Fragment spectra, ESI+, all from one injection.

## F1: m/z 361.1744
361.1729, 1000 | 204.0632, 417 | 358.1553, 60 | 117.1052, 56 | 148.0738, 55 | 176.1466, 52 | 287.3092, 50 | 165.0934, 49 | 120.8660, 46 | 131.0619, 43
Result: The ion is C17H26N2NaO5+. This scan alone may not settle the call. Estimated probability 0.90. tR 3.4 min.

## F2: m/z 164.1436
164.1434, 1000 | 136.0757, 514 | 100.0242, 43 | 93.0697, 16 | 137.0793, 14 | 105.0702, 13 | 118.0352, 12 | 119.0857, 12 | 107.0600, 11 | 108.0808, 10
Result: The ion is C11H18N+. tR 3.5 min.

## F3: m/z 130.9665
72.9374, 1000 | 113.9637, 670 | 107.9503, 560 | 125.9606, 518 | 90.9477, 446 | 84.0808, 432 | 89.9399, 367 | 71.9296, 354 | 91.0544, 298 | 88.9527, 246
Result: Likely inorganic or metal-containing ion. Estimated probability 0.80. tR 3.5 min.

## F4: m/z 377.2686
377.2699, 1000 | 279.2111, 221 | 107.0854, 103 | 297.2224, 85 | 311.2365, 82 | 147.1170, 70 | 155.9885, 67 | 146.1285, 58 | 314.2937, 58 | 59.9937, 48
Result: Fragment formulas: 311.2365 C22H31O+, 297.2224 C21H29O+, 279.2111 C21H27+, 107.0854 C8H11+. Ion formula probably C23H37O4+. Estimated probability 0.79. tR 3.5 min.
Structure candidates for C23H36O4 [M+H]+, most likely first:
  0.17 CC(=O)C1(C)CCC2C3CC(C)(O)C4(O)CC(=O)CCC4(C)C3CCC21C
  0.11 COCOC1CCC2(C)C3CCC4(C)C(C(C)=O)CCC4C3CC3OC32C1
  0.72 not listed

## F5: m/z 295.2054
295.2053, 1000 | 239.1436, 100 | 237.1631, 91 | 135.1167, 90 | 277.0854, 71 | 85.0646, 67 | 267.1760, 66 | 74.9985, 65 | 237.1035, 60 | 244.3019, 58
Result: The ion is C21H27O+. This scan alone may not settle the call. tR 3.6 min.

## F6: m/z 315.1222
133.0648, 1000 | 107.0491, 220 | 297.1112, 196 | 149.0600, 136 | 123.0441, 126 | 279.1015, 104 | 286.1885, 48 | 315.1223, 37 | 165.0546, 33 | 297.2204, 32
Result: Fragments: 297.1112 C18H17O4+, 133.0648 C9H9O+, 107.0491 C7H7O+. [M+H]+ of C18H18O5; a weak lead is 6-Hydroxyenterolactone, O=C1OCC(Cc2cccc(O)c2)C1Cc1cc(O)ccc1O or something close to it. Class: Furanoid lignans. Estimated probability 0.52. tR 3.6 min.
Structure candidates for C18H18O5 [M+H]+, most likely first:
  0.26 5-Hydroxyenterolactone, O=C1OCC(Cc2cccc(O)c2)C1Cc1cc(O)cc(O)c1
  0.10 4'-Hydroxyenterolactone, O=C1OCC(Cc2ccc(O)c(O)c2)C1Cc1cccc(O)c1
  0.08 4-Hydroxyenterolactone, O=C1OCC(Cc2cccc(O)c2)C1Cc1ccc(O)c(O)c1
  0.04 6'-Hydroxyenterolactone, O=C1OCC(Cc2cc(O)ccc2O)C1Cc1cccc(O)c1
  0.04 6-Hydroxyenterolactone, O=C1OCC(Cc2cccc(O)c2)C1Cc1cc(O)ccc1O
  0.48 not listed

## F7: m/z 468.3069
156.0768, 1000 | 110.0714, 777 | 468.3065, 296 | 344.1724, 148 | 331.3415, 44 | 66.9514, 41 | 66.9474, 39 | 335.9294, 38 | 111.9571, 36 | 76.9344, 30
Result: Assigned ions: 156.0768 C6H10N3O2+, 110.0714 C5H8N3+. Ion formula probably C24H42N3O6+. Estimated probability 0.65. tR 3.6 min.

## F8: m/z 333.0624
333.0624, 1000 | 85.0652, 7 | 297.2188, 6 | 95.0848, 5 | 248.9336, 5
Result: [M+Na]+ of C12H14N4O4S, probably Sulfadimethoxine, COc1cc(NS(=O)(=O)c2ccc(N)cc2)nc(OC)n1. Class: Benzene and substituted derivatives. Another ion of the same compound would help confirm this. Estimated probability 0.74. tR 3.6 min.

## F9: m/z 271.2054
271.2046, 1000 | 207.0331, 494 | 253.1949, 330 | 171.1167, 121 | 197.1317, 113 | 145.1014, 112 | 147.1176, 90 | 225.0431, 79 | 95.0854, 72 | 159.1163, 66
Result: Likely siloxane background ion. Estimated probability 0.95. tR 3.6 min.

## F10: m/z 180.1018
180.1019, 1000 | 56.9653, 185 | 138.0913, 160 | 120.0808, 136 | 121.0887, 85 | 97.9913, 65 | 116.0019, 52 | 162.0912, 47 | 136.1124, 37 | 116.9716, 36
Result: Fragment formulas: 138.0913 C8H12NO+, 120.0808 C8H10N+. The ion is C10H14NO2+. Estimated probability 0.99. tR 3.6 min.

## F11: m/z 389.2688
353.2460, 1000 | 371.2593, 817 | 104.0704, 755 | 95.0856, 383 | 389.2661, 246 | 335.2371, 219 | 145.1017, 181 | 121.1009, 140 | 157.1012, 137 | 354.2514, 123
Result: Assigned ions: 371.2593 C24H35O3+, 335.2371 C24H31O+, 95.0856 C7H11+. The ion is C24H37O4+. Class: Steroids and steroid derivatives. Estimated probability 1.00. tR 3.6 min.
Structure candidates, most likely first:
  0.06 9(11),(5beta)-Cholenic acid-3alpha-ol-12-one, CC(CCC(=O)O)C1CCC2C3CCC4CC(O)CCC4(C)C3=CC(=O)C12C as [M+H]+
  0.05 3beta,7alpha,12alpha-Trihydroxychol-5-en-24-oic Acid, CC(CCC(=O)O)C1CCC2C3C(O)C=C4CC(O)CCC4(C)C3CC(O)C12C as [M+H-H2O]+
  0.89 not listed

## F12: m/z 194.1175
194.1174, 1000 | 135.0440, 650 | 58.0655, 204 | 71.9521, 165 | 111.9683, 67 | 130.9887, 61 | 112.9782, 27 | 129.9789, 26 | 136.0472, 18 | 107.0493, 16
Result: Fragment formulas: 135.0440 C8H7O2+, 58.0655 C3H8N+. Ion C11H16NO2+, likely [M]+ of C11H16NO2; structure open. Estimated probability 0.81. tR 3.6 min.
Structure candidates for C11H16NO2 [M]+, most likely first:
  0.48 (4-carboxyphenyl)methyl-trimethylazanium, C[N+](C)(C)Cc1ccc(C(=O)O)cc1
  0.03 (3-carboxyphenyl)methyl-trimethylazanium, C[N+](C)(C)Cc1cccc(C(=O)O)c1
  0.49 not listed

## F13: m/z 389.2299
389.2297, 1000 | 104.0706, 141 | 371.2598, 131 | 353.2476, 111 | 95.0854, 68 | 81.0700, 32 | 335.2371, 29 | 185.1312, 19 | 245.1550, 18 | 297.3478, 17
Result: Ion formula probably C21H34NaO5+. This scan alone may not settle the call. tR 3.7 min.

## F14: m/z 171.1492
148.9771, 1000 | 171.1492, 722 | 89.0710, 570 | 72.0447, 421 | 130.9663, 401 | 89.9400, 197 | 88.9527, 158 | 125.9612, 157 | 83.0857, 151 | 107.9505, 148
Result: Ion formula probably C9H19N2O+. tR 3.7 min.

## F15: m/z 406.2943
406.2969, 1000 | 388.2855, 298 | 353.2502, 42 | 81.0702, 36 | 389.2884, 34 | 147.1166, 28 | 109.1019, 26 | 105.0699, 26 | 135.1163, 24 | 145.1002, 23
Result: Assigned ions: 388.2855 C24H38NO3+, 147.1166 C11H15+, 109.1019 C8H13+, 81.0702 C6H9+. Ion C24H40NO4+, likely [M+H]+ of C24H39NO4; structure open. Estimated probability 0.84. tR 3.7 min.
Structure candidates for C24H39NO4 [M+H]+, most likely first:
  0.14 CC(CCC(=O)O)C1CCC2C3NC(=O)CC4CC(O)CCC4(C)C3CCC12C
  0.10 CC(CCC(=O)O)C1CCC2C3C(=NO)CC4CC(O)CCC4(C)C3CCC12C
  0.04 CC(CCC(=O)O)C1CCC2C3CCC4CC(O)CCC4(C)C3CC(=O)NC12C
  0.72 not listed

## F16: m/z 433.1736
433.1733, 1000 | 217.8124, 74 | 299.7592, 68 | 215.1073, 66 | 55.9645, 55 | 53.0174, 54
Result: Ion formula probably C23H26N2NaO5+. This scan alone may not settle the call. tR 3.7 min.

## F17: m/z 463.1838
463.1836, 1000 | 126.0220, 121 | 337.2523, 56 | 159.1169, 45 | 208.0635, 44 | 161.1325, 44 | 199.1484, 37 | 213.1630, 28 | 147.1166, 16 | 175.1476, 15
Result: [M+Na]+ of C24H28N2O6; best candidate, uncertain: Diferuloyl putrescine, COc1cc(C=CC(=O)NCCCCNC(=O)C=Cc2ccc(O)c(OC)c2)ccc1O. Class: Cinnamic acids and derivatives. Another ion of the same compound would help confirm this. Estimated probability 0.50. tR 3.8 min.

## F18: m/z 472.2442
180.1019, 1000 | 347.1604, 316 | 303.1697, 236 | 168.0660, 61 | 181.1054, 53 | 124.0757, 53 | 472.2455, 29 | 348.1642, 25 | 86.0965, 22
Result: Formula candidates: C25H34N3O6+ (score 0.56, explains 82%). The first would be C25H33N3O6 as [M+H]+. Under C25H34N3O6+: assigned ions: 347.1604 C18H23N2O5+, 303.1697 C17H23N2O3+, 180.1019 C10H14NO2+. tR 3.8 min.

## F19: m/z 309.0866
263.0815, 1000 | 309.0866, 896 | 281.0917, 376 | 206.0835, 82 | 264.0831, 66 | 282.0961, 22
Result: Fragments: 281.0917 C16H13N2O3+, 263.0815 C16H11N2O2+. [M+H]+ of C17H12N2O4, probably Flazin, O=C(O)c1cc2c([nH]c3ccccc32)c(-c2ccc(CO)o2)n1. Estimated probability 0.75. tR 3.8 min.
Structure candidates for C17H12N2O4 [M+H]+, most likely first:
  0.75 Flazin, O=C(O)c1cc2c([nH]c3ccccc32)c(-c2ccc(CO)o2)n1
  0.25 not listed

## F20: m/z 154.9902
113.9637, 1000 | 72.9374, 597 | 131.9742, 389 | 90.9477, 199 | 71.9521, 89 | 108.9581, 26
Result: Likely inorganic or metal-containing ion. Estimated probability 0.80. tR 3.8 min.

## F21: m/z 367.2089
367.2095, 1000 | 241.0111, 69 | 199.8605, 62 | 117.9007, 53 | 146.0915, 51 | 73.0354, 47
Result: Ion formula probably C18H32NaO6+. This scan alone may not settle the call. tR 3.8 min.

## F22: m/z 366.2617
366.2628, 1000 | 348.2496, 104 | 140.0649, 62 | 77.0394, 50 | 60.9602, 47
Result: Ion formula probably C19H37NNaO4+. This scan alone may not settle the call. tR 3.9 min.

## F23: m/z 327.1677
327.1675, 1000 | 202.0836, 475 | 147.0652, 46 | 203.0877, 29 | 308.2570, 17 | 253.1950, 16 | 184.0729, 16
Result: Ion C17H24N2NaO3+, likely [M+Na]+ of C17H24N2O3; structure open. This scan alone may not settle the call. Estimated probability 0.75. tR 3.9 min.

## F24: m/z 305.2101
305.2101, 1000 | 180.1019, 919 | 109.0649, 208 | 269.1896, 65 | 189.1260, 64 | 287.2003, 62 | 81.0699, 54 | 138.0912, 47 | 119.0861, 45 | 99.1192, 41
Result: The ion is C19H29O3+. This scan alone may not settle the call. tR 3.9 min.

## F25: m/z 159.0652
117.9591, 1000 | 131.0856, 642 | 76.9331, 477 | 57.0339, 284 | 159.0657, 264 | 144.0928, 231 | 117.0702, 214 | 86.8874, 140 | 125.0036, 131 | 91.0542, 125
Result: Ion formula probably C7H11O4+. This scan alone may not settle the call. tR 4.0 min.

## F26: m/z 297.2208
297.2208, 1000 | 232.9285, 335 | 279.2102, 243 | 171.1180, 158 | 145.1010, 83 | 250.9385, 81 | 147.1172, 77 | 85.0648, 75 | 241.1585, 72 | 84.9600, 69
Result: The ion is C21H29O+. This scan alone may not settle the call. tR 4.0 min.

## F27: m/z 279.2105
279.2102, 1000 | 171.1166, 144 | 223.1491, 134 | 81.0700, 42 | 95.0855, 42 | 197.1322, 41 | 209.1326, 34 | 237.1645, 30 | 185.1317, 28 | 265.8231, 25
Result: Main product ions: 223.1491 C17H19+, 171.1166 C13H15+. Ion formula probably C21H27+. Estimated probability 0.64. tR 4.0 min.

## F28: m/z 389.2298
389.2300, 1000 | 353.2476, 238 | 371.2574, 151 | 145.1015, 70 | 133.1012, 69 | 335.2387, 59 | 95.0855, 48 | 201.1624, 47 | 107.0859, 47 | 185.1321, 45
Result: Ion formula probably C21H34NaO5+. This scan alone may not settle the call. tR 4.0 min.

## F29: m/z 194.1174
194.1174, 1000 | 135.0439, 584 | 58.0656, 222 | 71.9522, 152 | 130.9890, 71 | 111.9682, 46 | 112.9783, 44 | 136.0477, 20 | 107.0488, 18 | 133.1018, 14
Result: Fragment formulas: 135.0439 C8H7O2+, 58.0656 C3H8N+. Ion C11H16NO2+, likely [M]+ of C11H16NO2; structure open. Estimated probability 0.81. tR 4.0 min.
Structure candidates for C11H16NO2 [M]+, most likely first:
  0.48 (4-carboxyphenyl)methyl-trimethylazanium, C[N+](C)(C)Cc1ccc(C(=O)O)cc1
  0.03 (3-carboxyphenyl)methyl-trimethylazanium, C[N+](C)(C)Cc1cccc(C(=O)O)c1
  0.49 not listed

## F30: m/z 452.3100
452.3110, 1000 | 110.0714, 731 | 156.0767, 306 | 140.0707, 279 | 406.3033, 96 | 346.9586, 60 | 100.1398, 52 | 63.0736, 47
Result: Ion C24H42N3O5+, likely [M+H]+ of C24H41N3O5; structure open. Estimated probability 0.74. tR 4.0 min.
Structure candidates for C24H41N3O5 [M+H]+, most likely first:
  0.22 O=C(O)CCCCCCCCCCCCCCCCC(=O)NC(Cc1cnc[nH]1)C(=O)O (in silico)
  0.78 not listed

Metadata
Source: Rattus
MS platform: Q Exactive
Preparation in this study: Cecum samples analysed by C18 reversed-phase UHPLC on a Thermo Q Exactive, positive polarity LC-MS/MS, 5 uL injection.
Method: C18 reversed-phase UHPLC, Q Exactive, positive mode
Material: cecum
Study: SEED - Rat Cecum
Tags: SEED, CMI, rat, cecum
